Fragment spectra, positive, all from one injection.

{"Spectrum": "F1", "Precursor": 441.3211, "PrecursorCharge": "1+", "mass_to_charge": [57.070, 71.086, 79.055, 81.070, 109.065, 137.060, 153.055, 155.070, 181.050, 192.159, 199.060, 225.958], "rel": [95, 144, 39, 54, 598, 77, 106, 49, 999, 21, 180, 22], "ion": ["C4H9+", "C5H11+", "", "C6H9+", "C7H9O+", "C8H9O2+", "C8H9O3+", "C8H11O3+", "C9H9O4+", "", "C9H11O5+", ""]}
Result: Best ion formula, uncertain: C25H45O6+. Eluted at 12.0 min.
Ranked candidates for C25H44O6 [M+H]+: 3,4-bis(2-ethylhexoxycarbonyl)cyclohexane-1-carboxylic acid, CCCCC(CC)COC(=O)C1CCC(C(=O)O)CC1C(=O)OCC(CC)CCCC: 0.09; 3,5-bis(2-ethylhexoxycarbonyl)cyclohexane-1-carboxylic acid, CCCCC(CC)COC(=O)C1CC(C(=O)O)CC(C(=O)OCC(CC)CCCC)C1: 0.05; 2,5-bis(2-ethylhexoxycarbonyl)cyclohexane-1-carboxylic acid, CCCCC(CC)COC(=O)C1CCC(C(=O)OCC(CC)CCCC)C(C(=O)O)C1: 0.05; CC(C)CCCCCOC(=O)C1CCC(C(=O)O)CC1C(=O)OCCCCCC(C)C: 0.04; 3,4-bis(octoxycarbonyl)cyclohexane-1-carboxylic acid, CCCCCCCCOC(=O)C1CCC(C(=O)O)CC1C(=O)OCCCCCCCC: 0.03; other: 0.74

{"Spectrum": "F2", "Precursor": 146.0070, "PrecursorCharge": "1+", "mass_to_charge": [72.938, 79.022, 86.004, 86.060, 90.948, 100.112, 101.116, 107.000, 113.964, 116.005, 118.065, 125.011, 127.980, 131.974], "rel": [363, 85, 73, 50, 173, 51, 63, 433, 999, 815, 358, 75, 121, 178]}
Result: Not annotated. Eluted at 0.8 min.

{"Spectrum": "F3", "Precursor": 328.2221, "PrecursorCharge": "1+", "mass_to_charge": [70.066, 72.081, 84.960, 86.097, 136.076, 169.134, 183.150, 197.129, 211.144, 215.139, 229.155, 287.092, 305.104, 328.223], "rel": [932, 54, 50, 178, 24, 153, 124, 63, 166, 999, 178, 72, 53, 230], "ion": ["C4H8N+", "C4H10N+", "", "C5H12N+", "", "C9H17N2O+", "C10H19N2O+", "C10H17N2O2+", "C11H19N2O2+", "C10H19N2O3+", "C11H21N2O3+ loss of C5H9NO", "", "", "precursor"]}
Result: [M+H]+ of C16H29N3O4; a weak lead is CCC(C)C(NC(=O)C1CCCN1C(=O)C(N)C(C)C)C(=O)O or something close to it. Eluted at 2.9 min.
Ranked candidates for C16H29N3O4 [M+H]+: Ile-Pro-Val, CCC(C)C(N)C(=O)N1CCCC1C(=O)NC(C(=O)O)C(C)C: 0.28; Leu-Pro-Val, CC(C)CC(N)C(=O)N1CCCC1C(=O)NC(C(=O)O)C(C)C: 0.10; CCC(C)C(NC(=O)C1CCCN1C(=O)C(N)C(C)C)C(=O)O: 0.03; other: 0.59

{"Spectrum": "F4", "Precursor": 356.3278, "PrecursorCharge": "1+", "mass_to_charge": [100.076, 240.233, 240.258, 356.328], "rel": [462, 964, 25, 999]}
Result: Ranked ion formulas (unconfirmed): C20H42N3O2+ (68% of fragment height). Top candidate: [M+H]+ of C20H41N3O2. Under C20H42N3O2+: main product ions: 240.233 C15H30NO+, 100.076 C5H10NO+. Eluted at 8.0 min.

{"Spectrum": "F5", "Precursor": 163.1483, "PrecursorCharge": "1+", "mass_to_charge": [69.070, 79.055, 81.070, 83.086, 93.070, 95.086, 105.034, 107.086, 121.101, 135.044, 135.117, 139.982, 140.030, 163.148], "rel": [109, 119, 307, 108, 296, 329, 175, 367, 422, 114, 115, 475, 285, 999], "ion": ["C5H9+ loss of C7H10", "C6H7+ loss of C6H12", "C6H9+ loss of C6H10", "C6H11+ loss of C6H8", "C7H9+ loss of C5H10", "C7H11+ loss of C5H8", "", "C8H11+ loss of C4H8", "C9H13+ loss of C3H6", "", "C10H15+ loss of C2H4", "", "", "precursor"]}
Result: Ion formula C12H19+; adduct and structure open. May be an in-source fragment. Eluted at 8.1 min.

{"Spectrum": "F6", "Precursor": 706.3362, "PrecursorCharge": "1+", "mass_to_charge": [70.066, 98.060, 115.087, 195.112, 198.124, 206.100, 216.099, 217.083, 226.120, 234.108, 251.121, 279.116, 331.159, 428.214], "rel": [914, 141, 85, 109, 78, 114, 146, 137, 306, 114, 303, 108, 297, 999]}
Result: Small ions: 115.087 C5H11N2O+, 98.060 C5H8NO+, 70.066 C4H8N+. Eluted at 4.4 min.

{"Spectrum": "F7", "Precursor": 340.2962, "PrecursorCharge": "1+", "mass_to_charge": [113.071, 141.102, 158.129, 240.233, 295.227, 340.296], "rel": [61, 999, 220, 34, 25, 297], "ion": ["C5H9N2O+", "C7H13N2O+", "C7H16N3O+", "", "", "precursor"]}
Result: Likely formula C19H37N3O2 ([M+H]+, ion C19H38N3O2+). Eluted at 10.7 min.

{"Spectrum": "F8", "Precursor": 284.1859, "PrecursorCharge": "1+", "mass_to_charge": [59.050, 74.097, 82.930, 105.033, 107.049, 117.091, 123.044, 133.065, 163.076, 169.986, 197.013, 204.939, 239.128, 277.128], "rel": [465, 62, 44, 250, 132, 75, 192, 110, 999, 46, 117, 54, 76, 48], "ion": ["C3H7O+", "", "", "C7H5O+", "C7H7O+", "C6H13O2+", "C7H7O2+", "C9H9O+", "", "", "", "", "C13H19O4+ loss of C2H7N", ""]}
Result: Best ion formula, uncertain: C15H26NO4+. Class: Benzene and substituted derivatives. Eluted at 7.9 min.

{"Spectrum": "F9", "Precursor": 372.3478, "PrecursorCharge": "1+", "mass_to_charge": [55.055, 57.070, 69.070, 81.070, 83.086, 90.977, 95.086, 97.101, 109.101, 111.117, 319.301, 331.255, 336.327, 354.339], "rel": [100, 105, 110, 196, 194, 96, 210, 220, 157, 156, 116, 999, 114, 100], "ion": ["C4H7+", "C4H9+", "C5H9+", "C6H9+", "C6H11+", "", "C7H11+", "C7H13+", "C8H13+", "C8H15+", "C22H39O+ loss of 2 H2O + NH3", "", "C22H42NO+ loss of 2 H2O", ""]}
Result: Ion formula C22H46NO3+; adduct and structure open. Eluted at 11.2 min.

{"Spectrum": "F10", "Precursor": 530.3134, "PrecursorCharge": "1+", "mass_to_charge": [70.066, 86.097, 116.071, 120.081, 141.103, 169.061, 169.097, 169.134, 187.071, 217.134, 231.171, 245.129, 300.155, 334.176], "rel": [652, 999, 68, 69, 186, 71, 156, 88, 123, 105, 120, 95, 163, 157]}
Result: Small ions: 169.134 C9H17N2O+, 169.097 C8H13N2O2+, 169.061 C7H9N2O3+, 141.103 C7H13N2O+, 120.081 C8H10N+, 116.071 C5H10NO2+, 86.097 C5H12N+, 70.066 C4H8N+. Eluted at 4.7 min.

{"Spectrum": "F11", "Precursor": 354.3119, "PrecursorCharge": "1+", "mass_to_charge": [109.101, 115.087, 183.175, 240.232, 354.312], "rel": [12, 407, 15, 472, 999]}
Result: Ranked ion formulas (unconfirmed): C20H40N3O2+ (100% of fragment height). Top candidate: [M+H]+ of C20H39N3O2. Under C20H40N3O2+: fragments: 240.232 C15H30NO+, 115.087 C5H11N2O+. Eluted at 8.2 min.

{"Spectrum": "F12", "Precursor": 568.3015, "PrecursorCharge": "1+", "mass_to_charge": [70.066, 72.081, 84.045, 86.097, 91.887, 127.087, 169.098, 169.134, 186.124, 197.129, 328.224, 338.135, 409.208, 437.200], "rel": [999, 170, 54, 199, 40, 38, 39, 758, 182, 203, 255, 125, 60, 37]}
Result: Ranked ion formulas (unconfirmed): C31H42N3O7+ (88% of fragment height). Small ions: 169.134 C9H17N2O+, 86.097 C5H12N+, 84.045 C4H6NO+, 72.081 C4H10N+, 70.066 C4H8N+. Eluted at 5.5 min.

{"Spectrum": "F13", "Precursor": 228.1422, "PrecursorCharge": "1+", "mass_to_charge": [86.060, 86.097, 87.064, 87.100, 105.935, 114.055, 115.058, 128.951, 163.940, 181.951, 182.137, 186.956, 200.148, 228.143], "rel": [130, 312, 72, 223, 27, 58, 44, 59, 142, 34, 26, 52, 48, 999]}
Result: Ion formula C11H19N2O3+; adduct and structure open. What was isolated is the M+1 isotope of that ion. Eluted at 3.3 min.

{"Spectrum": "F14", "Precursor": 436.3034, "PrecursorCharge": "1+", "mass_to_charge": [75.047, 97.985, 207.136, 252.158, 436.304], "rel": [30, 36, 229, 999, 450], "ion": ["", "", "C11H20NaO2+", "C12H23NNaO3+", "precursor"]}
Result: Best ion formula, uncertain: C23H43NNaO5+. Eluted at 12.1 min.
Ranked candidates for C23H43NO5 [M+Na]+: Glu-C18:0, CCCCCCCCCCCCCCCCCC(=O)NC(CCC(=O)O)C(=O)O: 0.35; other: 0.65

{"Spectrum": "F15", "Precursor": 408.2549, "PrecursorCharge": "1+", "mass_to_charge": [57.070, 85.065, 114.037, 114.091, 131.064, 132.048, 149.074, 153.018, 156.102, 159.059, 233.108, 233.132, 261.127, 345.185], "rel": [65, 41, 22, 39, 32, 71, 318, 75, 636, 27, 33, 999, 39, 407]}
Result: Ranked ion formulas (unconfirmed): C26H34NO3+ (63% of fragment height). Small ions: 156.102 C8H14NO2+, 57.070 C4H9+. Eluted at 6.8 min.

{"Spectrum": "F16", "Precursor": 474.3433, "PrecursorCharge": "1+", "mass_to_charge": [57.070, 71.086, 88.040, 98.060, 100.039, 142.050, 160.061, 178.072, 190.071, 290.197, 302.196, 362.217, 414.321, 474.344], "rel": [259, 377, 305, 219, 999, 598, 649, 334, 606, 275, 727, 247, 199, 339], "ion": ["C4H9+", "C5H11+", "C3H6NO2+", "C5H8NO+", "C4H6NO2+", "C6H8NO3+", "C6H10NO4+", "C6H12NO5+", "C7H12NO5+", "C14H28NO5+", "C15H28NO5+", "C17H32NO7+", "C23H44NO5+ loss of C2H4O2", "precursor"]}
Result: Likely formula C25H47NO7 ([M+H]+, ion C25H48NO7+). Eluted at 11.9 min.

{"Spectrum": "F17", "Precursor": 766.5335, "PrecursorCharge": "1+", "mass_to_charge": [57.070, 71.086, 85.101, 87.044, 89.060, 121.065, 131.070, 133.086, 147.080, 165.091, 177.113, 247.206, 291.233, 340.002], "rel": [145, 336, 172, 305, 999, 150, 72, 515, 80, 79, 96, 158, 219, 66], "ion": ["C4H9+", "C5H11+", "C6H13+", "C4H7O2+", "C4H9O2+", "C8H9O+", "C6H11O3+", "C6H13O3+", "C10H11O+", "C10H13O2+", "C8H17O4+", "C17H27O+", "C19H31O2+", ""]}
Result: [M+NH4]+ of C39H72O13; a weak lead is CCCCCCCCCc1ccc(OCCOCCOCCOCCOCCOCCOCCOCCOCCOCCOCCOCCO)cc1 or something close to it. Eluted at 11.3 min.
Ranked candidates for C39H72O13 [M+NH4]+: CCCCCCCCCc1ccc(OCCOCCOCCOCCOCCOCCOCCOCCOCCOCCOCCOCCO)cc1: 0.34; CCCCCCC(C)(C)c1ccc(OCCOCCOCCOCCOCCOCCOCCOCCOCCOCCOCCOCCO)cc1: 0.10; CCC(C)CCC(CC)c1ccc(OCCOCCOCCOCCOCCOCCOCCOCCOCCOCCOCCOCCO)cc1: 0.06; CCCCC(CCCC)c1ccc(OCCOCCOCCOCCOCCOCCOCCOCCOCCOCCOCCOCCO)cc1: 0.03; other: 0.47

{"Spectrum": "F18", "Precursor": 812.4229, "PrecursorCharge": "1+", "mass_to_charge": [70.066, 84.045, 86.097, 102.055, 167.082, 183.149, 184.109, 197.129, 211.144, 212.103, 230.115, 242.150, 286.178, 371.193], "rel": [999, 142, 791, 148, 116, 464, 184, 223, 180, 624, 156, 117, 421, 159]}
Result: Small ions: 167.082 C8H11N2O2+, 102.055 C4H8NO2+, 86.097 C5H12N+, 84.045 C4H6NO+, 70.066 C4H8N+. Eluted at 4.7 min.

{"Spectrum": "F19", "Precursor": 439.2785, "PrecursorCharge": "1+", "mass_to_charge": [71.031, 102.953, 111.099, 128.032, 135.854, 198.837, 244.780, 265.988, 280.145, 308.140, 329.324, 352.246, 421.268, 439.278], "rel": [14, 16, 17, 154, 17, 16, 16, 16, 46, 20, 18, 129, 44, 999], "ion": ["", "", "", "C3H7NNaO3+", "", "", "", "", "", "", "", "C18H35NNaO4+ loss of C3H5NO2", "C21H38N2NaO5+ loss of H2O", "precursor"]}
Result: Likely formula C21H40N2O6 ([M+Na]+, ion C21H40N2NaO6+). A better scan would help confirm this. Eluted at 10.9 min.
Ranked candidates for C21H40N2O6 [M+Na]+: CCCCCCCCCCCCCC(O)CC(=O)NCC(=O)NC(CO)C(=O)O (in silico): 0.06; CC(C)CCCCCCCCCCC(O)CC(=O)NCC(=O)NC(CO)C(=O)O (in silico): 0.05; other: 0.89

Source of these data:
Organism or sample type: Bacteroides cellulosilyticus
Acquired on: Q Exactive
Setting: anaerobic culture
Extract: methanol-water (4:1)
Method: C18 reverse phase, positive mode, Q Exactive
Time: 120 h
Medium: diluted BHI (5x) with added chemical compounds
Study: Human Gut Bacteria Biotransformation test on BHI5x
Tags: Anaerobic bacteria, human gut microbiome, Biotransformation
